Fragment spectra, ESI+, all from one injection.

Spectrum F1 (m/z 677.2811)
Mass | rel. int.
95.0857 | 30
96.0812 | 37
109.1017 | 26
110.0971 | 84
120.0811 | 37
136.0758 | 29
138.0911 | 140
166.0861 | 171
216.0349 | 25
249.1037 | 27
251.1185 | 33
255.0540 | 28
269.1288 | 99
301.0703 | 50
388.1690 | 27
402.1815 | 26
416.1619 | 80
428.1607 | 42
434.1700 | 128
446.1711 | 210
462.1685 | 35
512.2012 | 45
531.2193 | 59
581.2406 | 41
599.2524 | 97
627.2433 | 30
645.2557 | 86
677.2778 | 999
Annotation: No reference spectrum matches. No formula scored well. Losses from the precursor: CH4O to 645.2557. Small ions: 138.0911 C8H12NO+, 136.0758 C8H10NO+, 120.0811 C8H10N+, 109.1017 C8H13+, 96.0812 C6H10N+, 95.0857 C7H11+. Often a marker: 120.0811 (phenylalanine immonium); isomers are possible. Elutes at 4.1 min.

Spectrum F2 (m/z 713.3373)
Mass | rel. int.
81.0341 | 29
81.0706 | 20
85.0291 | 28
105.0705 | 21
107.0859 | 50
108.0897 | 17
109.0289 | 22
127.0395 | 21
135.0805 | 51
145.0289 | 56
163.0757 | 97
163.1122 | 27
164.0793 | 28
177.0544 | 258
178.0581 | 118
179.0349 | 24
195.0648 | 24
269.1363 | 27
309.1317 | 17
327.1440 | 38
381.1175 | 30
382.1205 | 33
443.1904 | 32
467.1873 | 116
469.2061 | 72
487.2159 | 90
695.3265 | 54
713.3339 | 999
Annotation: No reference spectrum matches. No formula scored well. Losses from the precursor: H2O to 695.3265. Small ions: 163.1122 C11H15O+, 135.0805 C9H11O+, 127.0395 C6H7O3+, 109.0289 C6H5O2+, 107.0859 C8H11+, 81.0341 C5H5O+. Elutes at 4.1 min.

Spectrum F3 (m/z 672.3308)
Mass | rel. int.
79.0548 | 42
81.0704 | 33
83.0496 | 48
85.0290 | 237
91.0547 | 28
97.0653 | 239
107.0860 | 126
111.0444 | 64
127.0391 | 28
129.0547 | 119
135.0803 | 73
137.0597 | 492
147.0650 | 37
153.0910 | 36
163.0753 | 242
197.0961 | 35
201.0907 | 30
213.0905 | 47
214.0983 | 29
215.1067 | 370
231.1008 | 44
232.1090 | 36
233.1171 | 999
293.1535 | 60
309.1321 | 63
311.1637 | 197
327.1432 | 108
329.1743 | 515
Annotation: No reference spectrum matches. No formula scored well. Small ions: 135.0803 C9H11O+, 129.0547 C6H9O3+, 111.0444 C6H7O2+, 107.0860 C8H11+, 97.0653 C6H9O+, 85.0290 C4H5O2+. Elutes at 4.2 min.

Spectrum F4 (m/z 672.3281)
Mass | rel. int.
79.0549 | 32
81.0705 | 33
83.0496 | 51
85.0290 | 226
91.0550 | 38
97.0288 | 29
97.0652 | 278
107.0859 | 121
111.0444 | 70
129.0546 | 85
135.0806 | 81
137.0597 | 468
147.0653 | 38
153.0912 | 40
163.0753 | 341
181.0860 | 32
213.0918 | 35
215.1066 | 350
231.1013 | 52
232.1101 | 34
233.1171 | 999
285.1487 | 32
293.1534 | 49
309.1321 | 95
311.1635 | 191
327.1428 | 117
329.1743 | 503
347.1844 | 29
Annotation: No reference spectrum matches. No formula scored well. Small ions: 135.0806 C9H11O+, 129.0546 C6H9O3+, 111.0444 C6H7O2+, 107.0859 C8H11+, 97.0652 C6H9O+, 85.0290 C4H5O2+, 83.0496 C5H7O+. Elutes at 4.2 min.

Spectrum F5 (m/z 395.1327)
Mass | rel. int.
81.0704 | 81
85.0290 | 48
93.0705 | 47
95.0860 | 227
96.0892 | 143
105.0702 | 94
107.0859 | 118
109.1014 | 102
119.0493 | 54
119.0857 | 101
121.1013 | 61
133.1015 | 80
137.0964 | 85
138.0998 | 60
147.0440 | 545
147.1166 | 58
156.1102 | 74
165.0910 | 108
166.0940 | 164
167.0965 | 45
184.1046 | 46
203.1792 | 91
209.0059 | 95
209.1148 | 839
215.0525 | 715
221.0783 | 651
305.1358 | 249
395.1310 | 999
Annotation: Ion C17H24NaO9+, likely [M+Na]+ of C17H24O9; structure open. Elutes at 4.2 min.
Annotated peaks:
  81.0704: C6H9+
  85.0290: C4H5O2+
  93.0705: C7H9+
  95.0860: C7H11+
  105.0702: C8H9+
  107.0859: C8H11+
  109.1014: C8H13+
  119.0493: C8H7O+
  119.0857: C9H11+
  121.1013: C9H13+
  133.1015: C10H13+
  137.0964: C9H13O+
  147.0440: C9H7O2+
  147.1166: C11H15+
  165.0910: C10H13O2+
  209.0059: C7H6NaO6+ loss of C10H18O3
  209.1148: C10H18NaO3+ loss of C7H6O6
  215.0525: C7H12NaO6+ loss of C10H12O3
  221.0783: C10H14NaO4+ loss of C7H10O5
  305.1358: C15H22NaO5+ loss of C2H2O4
  395.1310: C17H24NaO9+ (precursor)

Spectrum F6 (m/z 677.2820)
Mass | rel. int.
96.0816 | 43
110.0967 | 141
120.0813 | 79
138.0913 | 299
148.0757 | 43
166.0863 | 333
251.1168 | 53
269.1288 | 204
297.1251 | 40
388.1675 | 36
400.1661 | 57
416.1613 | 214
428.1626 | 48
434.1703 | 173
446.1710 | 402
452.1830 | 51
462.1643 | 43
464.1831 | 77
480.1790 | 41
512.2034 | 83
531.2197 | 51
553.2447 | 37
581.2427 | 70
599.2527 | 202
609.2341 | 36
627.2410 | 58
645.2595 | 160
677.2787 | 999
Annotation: Ion C35H41N4O10+, likely [M+H]+ of C35H40N4O10; structure open. Likely class: Tetrapyrroles and derivatives. This scan alone may not settle the call. Elutes at 4.2 min.
Structure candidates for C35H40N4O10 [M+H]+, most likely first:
  COC(=O)C1C(=O)c2c([nH]c(Cc3[nH]c(C=O)c(C)c3CCO)c2C)C1=C1N=C(C=C2NC(=O)C(C(O)CO)=C2C)C(C)C1CCC(=O)O (in silico) (12%)
  none of these (88%)
Annotated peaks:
  96.0816: C6H10N+
  110.0967: C7H12N+
  120.0813: C8H10N+
  138.0913: C8H12NO+
  148.0757: C9H10NO+
  166.0863: C9H12NO2+
  269.1288: C16H17N2O2+
  400.1661: C24H22N3O3+
  416.1613: C24H22N3O4+
  428.1626: C27H24O5+•
  434.1703: C24H24N3O5+
  446.1710: C25H24N3O5+
  452.1830: C24H26N3O6+
  462.1643: C22H26N2O9+•
  464.1831: C25H26N3O6+
  512.2034: C26H30N3O8+ loss of C9H11NO2
  609.2341: C34H33N4O7+ loss of CH8O3
  677.2787: C35H41N4O10+ (precursor)

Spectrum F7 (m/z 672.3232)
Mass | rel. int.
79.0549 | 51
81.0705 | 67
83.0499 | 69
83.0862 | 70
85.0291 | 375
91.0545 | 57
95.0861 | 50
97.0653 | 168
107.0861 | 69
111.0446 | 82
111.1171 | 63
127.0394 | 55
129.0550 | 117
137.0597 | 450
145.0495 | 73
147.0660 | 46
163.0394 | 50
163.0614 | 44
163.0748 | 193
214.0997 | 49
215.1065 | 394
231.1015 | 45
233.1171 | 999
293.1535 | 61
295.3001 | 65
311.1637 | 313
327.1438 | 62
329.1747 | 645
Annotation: Best ion formula, uncertain: C32H50NO14+. This ion alone may not settle the call. Elutes at 4.2 min.
Annotated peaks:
  79.0549: C6H7+
  81.0705: C6H9+
  83.0499: C5H7O+
  83.0862: C6H11+
  85.0291: C4H5O2+
  91.0545: C7H7+
  95.0861: C7H11+
  97.0653: C6H9O+
  107.0861: C8H11+
  111.0446: C6H7O2+
  111.1171: C8H15+
  127.0394: C6H7O3+
  129.0550: C6H9O3+
  137.0597: C8H9O2+
  145.0495: C6H9O4+
  147.0660: C6H11O4+
  163.0394: C9H7O3+
  163.0748: C10H11O2+
  215.1065: C14H15O2+
  231.1015: C14H15O3+
  233.1171: C14H17O3+
  293.1535: C20H21O2+
  295.3001: C20H39O+
  311.1637: C20H23O3+
  327.1438: C16H23O7+
  329.1747: C20H25O4+

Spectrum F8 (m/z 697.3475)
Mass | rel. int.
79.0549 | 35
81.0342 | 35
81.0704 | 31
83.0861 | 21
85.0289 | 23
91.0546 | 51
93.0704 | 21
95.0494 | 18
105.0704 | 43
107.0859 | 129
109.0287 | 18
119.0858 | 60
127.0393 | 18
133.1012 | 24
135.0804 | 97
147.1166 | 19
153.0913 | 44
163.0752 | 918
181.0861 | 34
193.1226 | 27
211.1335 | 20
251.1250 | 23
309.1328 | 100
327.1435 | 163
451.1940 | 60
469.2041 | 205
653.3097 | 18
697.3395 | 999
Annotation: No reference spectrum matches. No formula scored well. Small ions: 135.0804 C9H11O+, 119.0858 C9H11+, 107.0859 C8H11+, 91.0546 C7H7+. Elutes at 4.2 min.

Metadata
Organism or sample type: Stachytarpheta cayennensis
MS platform: Q Exactive
Material: plant
Method: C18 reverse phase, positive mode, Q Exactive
Latitude and longitude as deposited: 21.63 N, 158.05 W
Extract: methanol-water (4:1)
Title: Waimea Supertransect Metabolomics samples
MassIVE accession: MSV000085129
